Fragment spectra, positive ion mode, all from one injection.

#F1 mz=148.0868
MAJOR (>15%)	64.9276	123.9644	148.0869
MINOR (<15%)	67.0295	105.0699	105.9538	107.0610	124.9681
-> Tentative composition C8H10N3+. Much of the strong signal is not assigned to this ion. It comes off at 10.1 min.

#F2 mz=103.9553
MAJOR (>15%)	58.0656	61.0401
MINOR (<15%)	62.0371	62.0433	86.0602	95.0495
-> No annotation. It comes off at 9.9 min.

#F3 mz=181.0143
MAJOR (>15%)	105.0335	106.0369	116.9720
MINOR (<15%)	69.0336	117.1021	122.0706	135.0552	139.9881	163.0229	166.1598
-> Reads as inorganic or metal-containing ion. This scan alone may not settle the call. It comes off at 10.0 min.

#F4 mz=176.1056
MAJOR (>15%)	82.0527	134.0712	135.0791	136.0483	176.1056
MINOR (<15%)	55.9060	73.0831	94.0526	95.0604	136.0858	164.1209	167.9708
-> Fragments with one fitting formula: 134.0712 C7H8N3+. It comes off at 9.9 min.

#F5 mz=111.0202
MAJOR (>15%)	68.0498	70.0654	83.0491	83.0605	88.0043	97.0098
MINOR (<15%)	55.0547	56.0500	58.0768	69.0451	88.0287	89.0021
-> Not annotated. It comes off at 10.0 min.

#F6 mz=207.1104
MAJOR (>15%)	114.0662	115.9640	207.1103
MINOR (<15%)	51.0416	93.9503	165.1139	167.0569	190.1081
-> Tentative composition C9H16N2NaO2+. This ion alone may not settle the call. It comes off at 9.9 min.

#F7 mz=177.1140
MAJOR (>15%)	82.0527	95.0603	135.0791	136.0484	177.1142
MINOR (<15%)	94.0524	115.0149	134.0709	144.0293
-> Tentative composition C9H13N4+. It comes off at 10.2 min.

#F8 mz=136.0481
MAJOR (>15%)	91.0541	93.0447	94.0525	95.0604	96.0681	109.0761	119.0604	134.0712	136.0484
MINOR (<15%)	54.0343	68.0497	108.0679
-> Fragments with one fitting formula: 68.0497 C4H6N+, 54.0343 C3H4N+. It comes off at 9.9 min.

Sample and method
Species: Homo sapiens
Instrument: Q Exactive
Method: C18 RP-UHPLC, positive mode, Q Exactive
Material: urine
Clinical group: no diabetes, overweight
Data set: IIN - Seed Urine Data
Tags: Urine, Diabetes, Human
